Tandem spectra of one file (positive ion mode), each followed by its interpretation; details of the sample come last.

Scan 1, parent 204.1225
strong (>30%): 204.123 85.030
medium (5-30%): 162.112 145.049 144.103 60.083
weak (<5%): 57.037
The ion is C9H18NO4+. A better scan would help confirm this. Confidence 0.97. Observed at 0.4 min.
Peaks: 85.030: C4H5O2+; 144.103: C7H14NO2+ loss of C2H4O2; 162.112: C7H16NO3+ loss of C2H2O; 204.123: precursor

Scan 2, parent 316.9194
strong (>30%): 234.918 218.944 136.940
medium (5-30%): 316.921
Reads as salt cluster ion (C4H9O8PNaK2+). Confidence 0.97. Observed at 0.4 min.

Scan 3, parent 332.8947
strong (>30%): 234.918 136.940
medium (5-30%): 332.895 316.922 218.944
Reads as inorganic or metal-containing ion. Confidence 0.80. Observed at 0.4 min.

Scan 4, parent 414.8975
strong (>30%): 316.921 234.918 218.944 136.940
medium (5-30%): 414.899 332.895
Reads as inorganic or metal-containing ion. Confidence 0.80. Observed at 0.4 min.

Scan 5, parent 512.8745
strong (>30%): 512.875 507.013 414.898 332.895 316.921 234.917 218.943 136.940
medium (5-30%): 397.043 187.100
Reads as inorganic or metal-containing ion. Confidence 0.80. Observed at 0.4 min.

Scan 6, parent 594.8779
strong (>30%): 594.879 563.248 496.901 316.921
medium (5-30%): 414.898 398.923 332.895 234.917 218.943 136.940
Reads as inorganic or metal-containing ion. Confidence 0.80. Observed at 0.4 min.

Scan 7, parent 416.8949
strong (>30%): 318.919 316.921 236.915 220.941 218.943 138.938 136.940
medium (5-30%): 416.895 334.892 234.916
Reads as inorganic or metal-containing ion. Confidence 0.80. Observed at 0.5 min.

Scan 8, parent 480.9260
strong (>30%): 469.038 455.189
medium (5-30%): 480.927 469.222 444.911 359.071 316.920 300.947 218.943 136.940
Reads as inorganic or metal-containing ion. A better scan would help confirm this. Confidence 0.73. Observed at 0.5 min.

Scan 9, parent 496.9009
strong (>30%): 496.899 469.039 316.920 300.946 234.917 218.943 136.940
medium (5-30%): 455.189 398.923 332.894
Reads as inorganic or metal-containing ion. Confidence 0.80. Observed at 0.5 min.

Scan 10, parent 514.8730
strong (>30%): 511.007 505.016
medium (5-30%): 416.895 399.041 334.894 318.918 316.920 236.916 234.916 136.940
Reads as inorganic or metal-containing ion. A better scan would help confirm this. Confidence 0.76. Observed at 0.5 min.

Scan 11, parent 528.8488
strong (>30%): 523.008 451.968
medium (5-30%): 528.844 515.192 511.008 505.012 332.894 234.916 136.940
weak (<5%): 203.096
Reads as inorganic or metal-containing ion. A better scan would help confirm this. Confidence 0.78. Observed at 0.5 min.

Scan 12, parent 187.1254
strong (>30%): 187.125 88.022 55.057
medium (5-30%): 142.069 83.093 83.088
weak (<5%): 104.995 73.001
Tentative composition C9H19N2S+. This spectrum alone may not be enough to confirm it. Confidence 0.58. Observed at 0.6 min.
Peaks: 88.022: C3H6NS+ loss of C6H13N; 142.069: C7H12NS+ loss of C2H7N; 187.125: precursor
Chance of each structure for C9H18N2S [M+H]+: 3-cyclohexyl-1,1-dimethylthiourea, CN(C)C(=S)NC1CCCCC1, p=0.41; not listed, p=0.59

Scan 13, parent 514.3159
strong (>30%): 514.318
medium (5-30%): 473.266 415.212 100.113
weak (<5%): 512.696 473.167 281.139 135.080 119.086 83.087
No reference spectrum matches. No formula scored well. By mass alone: 119.086 C9H11+, 100.113 C6H14N+. Observed at 0.6 min.

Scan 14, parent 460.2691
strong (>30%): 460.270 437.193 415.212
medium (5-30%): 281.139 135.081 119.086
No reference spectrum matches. No formula scored well. Losses from the precursor: C2H7N to 415.212. By mass alone: 119.086 C9H11+. Observed at 0.6 min.

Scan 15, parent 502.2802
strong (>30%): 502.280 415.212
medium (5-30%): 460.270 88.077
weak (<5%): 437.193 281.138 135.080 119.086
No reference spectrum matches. No formula scored well. Losses from the precursor: C2H2O to 460.270. By mass alone: 119.086 C9H11+. Observed at 0.7 min.

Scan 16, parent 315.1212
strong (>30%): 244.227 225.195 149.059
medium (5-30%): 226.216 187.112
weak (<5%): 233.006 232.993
Tentative composition C18H19O5+. A better scan would help confirm this. Some main peaks are unassigned, so the spectrum may be mixed. Observed at 0.7 min.

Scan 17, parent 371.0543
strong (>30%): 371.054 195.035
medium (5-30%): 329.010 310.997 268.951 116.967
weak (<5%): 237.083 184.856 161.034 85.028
Reads as metal adduct ion. Confidence 0.78. Observed at 0.8 min.

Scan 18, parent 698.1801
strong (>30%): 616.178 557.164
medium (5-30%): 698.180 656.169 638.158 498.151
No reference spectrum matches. No formula scored well. Losses from the precursor: C2H2O to 656.169, C2H4O2 to 638.158, C2H8NO4P to 557.164. Observed at 0.8 min.

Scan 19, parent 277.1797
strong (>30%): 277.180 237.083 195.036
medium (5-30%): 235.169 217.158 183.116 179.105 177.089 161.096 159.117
Tentative composition C17H25O3+. Some main peaks are unassigned, so the spectrum may be mixed. Observed at 1.0 min.

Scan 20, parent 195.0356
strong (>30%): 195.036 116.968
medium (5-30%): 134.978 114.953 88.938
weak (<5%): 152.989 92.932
Reads as inorganic or metal-containing ion. Confidence 0.80. Observed at 1.1 min.

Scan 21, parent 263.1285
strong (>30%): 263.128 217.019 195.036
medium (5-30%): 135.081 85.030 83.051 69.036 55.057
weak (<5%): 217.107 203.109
Tentative composition C15H19O4+. A better scan would help confirm this. Some main peaks are unassigned, so the spectrum may be mixed. Observed at 1.1 min.

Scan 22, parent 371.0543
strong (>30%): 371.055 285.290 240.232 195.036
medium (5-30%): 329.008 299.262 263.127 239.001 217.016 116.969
Reads as metal adduct ion. A better scan would help confirm this. Confidence 0.76. Observed at 1.1 min.

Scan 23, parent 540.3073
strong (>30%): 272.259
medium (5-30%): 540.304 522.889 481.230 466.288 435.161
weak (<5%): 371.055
Tentatively the lipid LPC 18:3 (C26H48NO7P, [M+Na]+). This ion alone may not settle the call. Confidence 0.57. Observed at 1.1 min.
Peaks: 272.259: C16H34NO2+; 540.304: precursor

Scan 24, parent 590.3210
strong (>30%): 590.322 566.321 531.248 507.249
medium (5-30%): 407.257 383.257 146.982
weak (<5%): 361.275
Tentative composition C30H50NNaO7P+. Observed at 1.2 min.

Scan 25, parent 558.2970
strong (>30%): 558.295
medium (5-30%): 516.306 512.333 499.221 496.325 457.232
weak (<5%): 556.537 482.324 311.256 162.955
The ion is C26H50KNO7P+. This ion alone may not settle the call. Observed at 1.2 min.

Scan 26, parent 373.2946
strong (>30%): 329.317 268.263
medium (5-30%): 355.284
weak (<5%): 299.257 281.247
The ion is C21H41O5+. A better scan would help confirm this. Observed at 1.3 min.

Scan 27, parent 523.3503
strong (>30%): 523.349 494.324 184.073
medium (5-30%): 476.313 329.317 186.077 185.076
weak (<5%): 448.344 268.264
Tentatively the lipid LPC 17:2 (C25H48NO7P, [M+NH4]+). A better scan would help confirm this. Confidence 0.60. Observed at 1.3 min.
Peaks: 184.073: C9H12O4+•; 329.317: C19H41N2O2+; 476.313: C24H47NO6P+ loss of CH5NO; 494.324: C24H49NO7P+ loss of CH3N; 523.349: precursor

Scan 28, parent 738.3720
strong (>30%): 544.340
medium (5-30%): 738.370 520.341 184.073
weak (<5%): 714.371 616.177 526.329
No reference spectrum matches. Tentative formulas, best first: C37H56NO14+, score 0.14. Observed at 1.3 min.

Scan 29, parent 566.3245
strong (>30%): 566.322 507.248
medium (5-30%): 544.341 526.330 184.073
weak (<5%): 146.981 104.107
C28H50NNaO7P+; most likely C28H50NO7P as [M+Na]+. No structure assigned. Likely class: Glycerophospholipids. Confidence 0.94. Observed at 1.4 min.
Peaks: 104.107: C5H14NO+; 507.248: C25H41NaO7P+ loss of C3H9N; 566.322: precursor

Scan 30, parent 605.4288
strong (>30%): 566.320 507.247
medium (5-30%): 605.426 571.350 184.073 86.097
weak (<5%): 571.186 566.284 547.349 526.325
Tentative composition C31H62N2O7P+. A better scan would help confirm this. Some main peaks are unassigned, so the spectrum may be mixed. Observed at 1.4 min.

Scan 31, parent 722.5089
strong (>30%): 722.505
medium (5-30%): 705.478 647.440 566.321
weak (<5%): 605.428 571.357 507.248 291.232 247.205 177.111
Tentative composition C37H72NO12+. A better scan would help confirm this. Confidence 0.77. Observed at 1.4 min.
Peaks: 247.205: C17H27O+; 291.232: C19H31O2+; 566.321: C26H48NO12+; 605.428: C32H61O10+; 647.440: C34H63O11+ loss of C3H9NO; 705.478: C37H69O12+ loss of NH3; 722.505: precursor

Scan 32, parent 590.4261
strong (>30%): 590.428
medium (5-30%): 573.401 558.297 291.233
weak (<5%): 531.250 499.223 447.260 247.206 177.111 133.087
Tentatively CCCCCCCCCc1ccc(OCCOCCOCCOCCOCCOCCOCCOCCO)cc1 or a related isomer (C31H56O9, [M+NH4]+). Likely class: Phenol ethers. Confidence 0.52. Observed at 1.4 min.
Peaks: 247.206: C17H27O+; 291.233: C19H31O2+; 447.260: C22H39O9+; 573.401: C31H57O9+ loss of NH3; 590.428: precursor
Chance of each structure for C31H56O9 [M+NH4]+: CCCCCCCCCc1ccc(OCCOCCOCCOCCOCCOCCOCCOCCO)cc1, p=0.43; CCCCCCC(C)(C)c1ccc(OCCOCCOCCOCCOCCOCCOCCOCCO)cc1, p=0.11; CCCCC(CCCC)c1ccc(OCCOCCOCCOCCOCCOCCOCCOCCO)cc1, p=0.04; CCC(C)CCC(CC)c1ccc(OCCOCCOCCOCCOCCOCCOCCOCCO)cc1, p=0.04; not listed, p=0.38

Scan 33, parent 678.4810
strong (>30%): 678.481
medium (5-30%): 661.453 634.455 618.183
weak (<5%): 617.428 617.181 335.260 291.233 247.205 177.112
Tentative composition C35H68NO11+. A better scan would help confirm this. Confidence 0.86. Observed at 1.4 min.
Peaks: 177.112: C8H17O4+; 247.205: C17H27O+; 291.233: C19H31O2+; 335.260: C21H35O3+; 617.428: C33H61O10+ loss of C2H7NO; 634.455: C33H64NO10+ loss of C2H4O; 661.453: C35H65O11+ loss of NH3; 678.481: precursor

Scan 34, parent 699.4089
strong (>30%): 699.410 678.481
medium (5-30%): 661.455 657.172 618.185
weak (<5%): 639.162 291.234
Tentative composition C35H64KO11+. This ion alone may not settle the call. Some main peaks are unassigned, so the spectrum may be mixed. Observed at 1.4 min.

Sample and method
Species: Mus musculus
Material: plasma
Method: QTOF positive mode
Treatment: control diet (maternal)
Time: 10.4 months of age
Dataset: Metabolomics Workbench ST000779 - GNPS - Lipidomics pilot project for mice exposure to bisphenol A and high fat diets
Accession: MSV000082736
